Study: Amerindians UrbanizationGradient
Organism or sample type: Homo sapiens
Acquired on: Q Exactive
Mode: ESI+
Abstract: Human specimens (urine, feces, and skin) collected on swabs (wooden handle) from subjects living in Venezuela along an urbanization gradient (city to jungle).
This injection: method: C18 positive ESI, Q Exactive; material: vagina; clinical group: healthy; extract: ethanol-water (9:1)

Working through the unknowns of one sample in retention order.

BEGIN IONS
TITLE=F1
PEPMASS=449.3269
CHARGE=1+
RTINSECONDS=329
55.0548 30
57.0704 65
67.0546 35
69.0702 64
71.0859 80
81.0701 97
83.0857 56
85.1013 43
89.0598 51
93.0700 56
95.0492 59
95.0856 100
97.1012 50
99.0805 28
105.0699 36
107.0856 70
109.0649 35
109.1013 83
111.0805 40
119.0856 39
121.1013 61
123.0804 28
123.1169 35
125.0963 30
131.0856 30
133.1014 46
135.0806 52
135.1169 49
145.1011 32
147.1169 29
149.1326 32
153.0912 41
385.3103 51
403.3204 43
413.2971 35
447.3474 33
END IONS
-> Tentative composition C27H45O5+. A better scan would help confirm this.
Peak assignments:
m/z 55.0548 C4H7+
m/z 57.0704 C4H9+
m/z 67.0546 C5H7+
m/z 69.0702 C5H9+
m/z 71.0859 C5H11+
m/z 81.0701 C6H9+
m/z 83.0857 C6H11+
m/z 85.1013 C6H13+
m/z 93.0700 C7H9+
m/z 95.0492 C6H7O+
m/z 95.0856 C7H11+
m/z 97.1012 C7H13+
m/z 99.0805 C6H11O+
m/z 105.0699 C8H9+
m/z 107.0856 C8H11+
m/z 109.0649 C7H9O+
m/z 109.1013 C8H13+
m/z 111.0805 C7H11O+
m/z 119.0856 C9H11+
m/z 123.1169 C9H15+
m/z 131.0856 C10H11+
m/z 135.1169 C10H15+
m/z 145.1011 C11H13+
m/z 147.1169 C11H15+
m/z 149.1326 C11H17+
m/z 153.0912 C9H13O2+
m/z 385.3103 C26H41O2+ (CH2O2 + H2O lost)
m/z 403.3204 C26H43O3+ (CH2O2 lost)

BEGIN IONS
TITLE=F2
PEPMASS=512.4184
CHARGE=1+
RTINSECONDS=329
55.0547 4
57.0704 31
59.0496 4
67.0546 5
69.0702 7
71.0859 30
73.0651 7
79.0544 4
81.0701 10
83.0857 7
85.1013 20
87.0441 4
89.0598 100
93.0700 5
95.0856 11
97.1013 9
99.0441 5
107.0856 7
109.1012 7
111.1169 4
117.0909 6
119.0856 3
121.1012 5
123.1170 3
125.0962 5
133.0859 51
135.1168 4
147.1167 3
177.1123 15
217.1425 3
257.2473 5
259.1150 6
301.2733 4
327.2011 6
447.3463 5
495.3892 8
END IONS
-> [M+NH4]+ of C26H54O8; a weak lead is Dodecylheptaglycol, CCCCCCCCCCCCOCCOCCOCCOCCOCCOCCOCCO or something close to it.
Peak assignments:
m/z 57.0704 C4H9+
m/z 59.0496 C3H7O+
m/z 67.0546 C5H7+
m/z 69.0702 C5H9+
m/z 71.0859 C5H11+
m/z 73.0651 C4H9O+
m/z 81.0701 C6H9+
m/z 83.0857 C6H11+
m/z 85.1013 C6H13+
m/z 89.0598 C4H9O2+
m/z 93.0700 C7H9+
m/z 95.0856 C7H11+
m/z 97.1013 C7H13+
m/z 99.0441 C5H7O2+
m/z 107.0856 C8H11+
m/z 109.1012 C8H13+
m/z 111.1169 C8H15+
m/z 117.0909 C6H13O2+
m/z 177.1123 C8H17O4+
m/z 257.2473 C16H33O2+
m/z 327.2011 C14H31O8+
m/z 495.3892 C26H55O8+ (NH3 lost)
Chance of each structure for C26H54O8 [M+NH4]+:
Dodecylheptaglycol, CCCCCCCCCCCCOCCOCCOCCOCCOCCOCCOCCO 0.51
none of these 0.49

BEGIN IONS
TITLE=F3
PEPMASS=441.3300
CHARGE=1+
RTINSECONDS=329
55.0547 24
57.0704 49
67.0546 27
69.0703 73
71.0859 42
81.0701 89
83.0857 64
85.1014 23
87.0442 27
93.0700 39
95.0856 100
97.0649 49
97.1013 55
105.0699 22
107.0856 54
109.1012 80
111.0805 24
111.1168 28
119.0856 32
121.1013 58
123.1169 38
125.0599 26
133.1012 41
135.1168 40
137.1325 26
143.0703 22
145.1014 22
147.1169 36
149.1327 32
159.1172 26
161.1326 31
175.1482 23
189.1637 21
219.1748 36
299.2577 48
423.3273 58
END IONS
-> By mass alone: 161.1326 C12H17+, 159.1172 C12H15+, 149.1327 C11H17+, 147.1169 C11H15+, 145.1014 C11H13+, 137.1325 C10H17+, 135.1168 C10H15+, 125.0599 C7H9O2+, 123.1169 C9H15+, 119.0856 C9H11+, 111.1168 C8H15+, 111.0805 C7H11O+, 109.1012 C8H13+, 107.0856 C8H11+, 105.0699 C8H9+, 97.1013 C7H13+, 97.0649 C6H9O+, 95.0856 C7H11+, 93.0700 C7H9+, 87.0442 C4H7O2+, 85.1014 C6H13+, 83.0857 C6H11+, 81.0701 C6H9+, 71.0859 C5H11+, 69.0703 C5H9+, 67.0546 C5H7+, 57.0704 C4H9+, 55.0547 C4H7+. Candidate ion formulas, none certain: C24H45N2O5+ (score 0.14, explains 95%).

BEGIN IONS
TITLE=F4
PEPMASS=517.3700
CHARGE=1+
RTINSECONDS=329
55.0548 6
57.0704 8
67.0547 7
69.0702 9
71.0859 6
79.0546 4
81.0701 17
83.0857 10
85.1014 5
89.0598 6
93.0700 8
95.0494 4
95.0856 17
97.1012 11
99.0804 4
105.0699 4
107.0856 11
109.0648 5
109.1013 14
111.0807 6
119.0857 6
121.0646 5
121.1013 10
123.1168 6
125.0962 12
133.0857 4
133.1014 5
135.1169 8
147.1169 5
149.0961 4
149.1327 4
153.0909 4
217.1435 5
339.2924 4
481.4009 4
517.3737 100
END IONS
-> Tentative composition C28H53O8+. A better scan would help confirm this.
Peak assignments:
m/z 55.0548 C4H7+
m/z 57.0704 C4H9+
m/z 67.0547 C5H7+
m/z 69.0702 C5H9+
m/z 71.0859 C5H11+
m/z 79.0546 C6H7+
m/z 81.0701 C6H9+
m/z 83.0857 C6H11+
m/z 85.1014 C6H13+
m/z 93.0700 C7H9+
m/z 95.0494 C6H7O+
m/z 95.0856 C7H11+
m/z 97.1012 C7H13+
m/z 99.0804 C6H11O+
m/z 105.0699 C8H9+
m/z 107.0856 C8H11+
m/z 109.0648 C7H9O+
m/z 109.1013 C8H13+
m/z 111.0807 C7H11O+
m/z 119.0857 C9H11+
m/z 121.0646 C8H9O+
m/z 123.1168 C9H15+
m/z 135.1169 C10H15+
m/z 147.1169 C11H15+
m/z 149.0961 C10H13O+
m/z 149.1327 C11H17+
m/z 153.0909 C9H13O2+
m/z 217.1435 C11H21O4+
m/z 517.3737 C28H53O8+ (precursor)

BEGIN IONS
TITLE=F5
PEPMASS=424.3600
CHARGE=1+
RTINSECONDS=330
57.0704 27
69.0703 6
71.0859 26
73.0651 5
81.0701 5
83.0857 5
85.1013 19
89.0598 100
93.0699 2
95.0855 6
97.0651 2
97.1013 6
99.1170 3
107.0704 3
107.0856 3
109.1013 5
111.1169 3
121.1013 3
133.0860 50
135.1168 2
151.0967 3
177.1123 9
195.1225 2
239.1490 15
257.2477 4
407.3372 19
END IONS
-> [M+NH4]+ of C22H46O6; a weak lead is Laureth-5, CCCCCCCCCCCCOCCOCCOCCOCCOCCO or something close to it. Class: Organooxygen compounds.
Peak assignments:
m/z 57.0704 C4H9+
m/z 69.0703 C5H9+
m/z 71.0859 C5H11+
m/z 73.0651 C4H9O+
m/z 81.0701 C6H9+
m/z 83.0857 C6H11+
m/z 85.1013 C6H13+
m/z 95.0855 C7H11+
m/z 97.1013 C7H13+
m/z 109.1013 C8H13+
m/z 239.1490 C10H23O6+
m/z 407.3372 C22H47O6+ (NH3 lost)
Chance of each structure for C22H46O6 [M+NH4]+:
Laureth-5, CCCCCCCCCCCCOCCOCCOCCOCCOCCO 0.68
CCCCCC(C)CCCCCOCCOCCOCCOCCOCCO 0.07
CCCCCCCCC(C)CCOCCOCCOCCOCCOCCO 0.06
CCCCCCC(C)CCCCOCCOCCOCCOCCOCCO 0.03
none of these 0.16

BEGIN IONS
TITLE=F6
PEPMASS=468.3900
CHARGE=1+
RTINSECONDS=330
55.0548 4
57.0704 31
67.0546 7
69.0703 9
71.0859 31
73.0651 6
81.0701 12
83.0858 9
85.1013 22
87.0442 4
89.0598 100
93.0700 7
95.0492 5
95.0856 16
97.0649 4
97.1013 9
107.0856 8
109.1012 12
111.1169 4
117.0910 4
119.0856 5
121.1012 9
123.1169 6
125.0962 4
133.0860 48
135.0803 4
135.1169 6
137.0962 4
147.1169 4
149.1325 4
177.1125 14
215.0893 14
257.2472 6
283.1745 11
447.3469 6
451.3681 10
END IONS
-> [M+NH4]+ of C24H50O7; a weak lead is Hexaethylene glycol monododecyl ether, CCCCCCCCCCCCOCCOCCOCCOCCOCCOCCO or something close to it.
Peak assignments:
m/z 55.0548 C4H7+
m/z 57.0704 C4H9+
m/z 67.0546 C5H7+
m/z 69.0703 C5H9+
m/z 71.0859 C5H11+
m/z 73.0651 C4H9O+
m/z 81.0701 C6H9+
m/z 83.0858 C6H11+
m/z 85.1013 C6H13+
m/z 87.0442 C4H7O2+
m/z 93.0700 C7H9+
m/z 95.0492 C6H7O+
m/z 95.0856 C7H11+
m/z 97.1013 C7H13+
m/z 107.0856 C8H11+
m/z 109.1012 C8H13+
m/z 117.0910 C6H13O2+
m/z 119.0856 C9H11+
m/z 123.1169 C9H15+
m/z 135.1169 C10H15+
m/z 137.0962 C9H13O+
m/z 147.1169 C11H15+
m/z 257.2472 C16H33O2+
m/z 283.1745 C12H27O7+
Chance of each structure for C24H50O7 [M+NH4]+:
Hexaethylene glycol monododecyl ether, CCCCCCCCCCCCOCCOCCOCCOCCOCCOCCO 0.53
none of these 0.47

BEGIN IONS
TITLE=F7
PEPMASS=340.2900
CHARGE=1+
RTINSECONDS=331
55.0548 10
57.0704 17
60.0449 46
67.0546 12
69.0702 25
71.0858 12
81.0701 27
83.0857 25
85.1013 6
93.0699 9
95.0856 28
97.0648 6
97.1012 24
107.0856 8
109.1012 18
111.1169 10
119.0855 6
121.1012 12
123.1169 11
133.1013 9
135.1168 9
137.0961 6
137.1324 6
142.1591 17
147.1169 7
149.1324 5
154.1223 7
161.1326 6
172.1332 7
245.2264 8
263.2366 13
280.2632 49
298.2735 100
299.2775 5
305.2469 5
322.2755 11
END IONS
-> By mass alone: 137.1324 C10H17+, 135.1168 C10H15+, 123.1169 C9H15+, 119.0855 C9H11+, 111.1169 C8H15+, 109.1012 C8H13+, 107.0856 C8H11+, 97.1012 C7H13+, 95.0856 C7H11+, 93.0699 C7H9+, 85.1013 C6H13+, 83.0857 C6H11+, 81.0701 C6H9+, 71.0858 C5H11+, 69.0702 C5H9+, 67.0546 C5H7+, 60.0449 C2H6NO+, 57.0704 C4H9+, 55.0548 C4H7+.

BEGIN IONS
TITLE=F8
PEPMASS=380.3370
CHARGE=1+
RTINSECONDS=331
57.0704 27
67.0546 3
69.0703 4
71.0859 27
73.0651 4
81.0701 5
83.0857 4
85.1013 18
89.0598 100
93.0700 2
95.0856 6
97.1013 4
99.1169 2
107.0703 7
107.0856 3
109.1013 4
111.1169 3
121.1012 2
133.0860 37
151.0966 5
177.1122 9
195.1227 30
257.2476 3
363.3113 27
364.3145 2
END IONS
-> [M+NH4]+ of C20H42O5; probably 3,6,9,12-Tetraoxatetracosan-1-ol, CCCCCCCCCCCCOCCOCCOCCOCCO or a near isomer.
Peak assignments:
m/z 57.0704 C4H9+
m/z 69.0703 C5H9+
m/z 71.0859 C5H11+
m/z 81.0701 C6H9+
m/z 85.1013 C6H13+
m/z 95.0856 C7H11+
m/z 97.1013 C7H13+
m/z 107.0703 C4H11O3+
m/z 151.0966 C6H15O4+
m/z 195.1227 C8H19O5+
m/z 363.3113 C20H43O5+ (NH3 lost)
Chance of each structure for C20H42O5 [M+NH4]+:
3,6,9,12-Tetraoxatetracosan-1-ol, CCCCCCCCCCCCOCCOCCOCCOCCO 0.79
2-[2-[2-[2-(5-methylundecoxy)ethoxy]ethoxy]ethoxy]ethanol, CCCCCCC(C)CCCCOCCOCCOCCOCCO 0.05
none of these 0.16
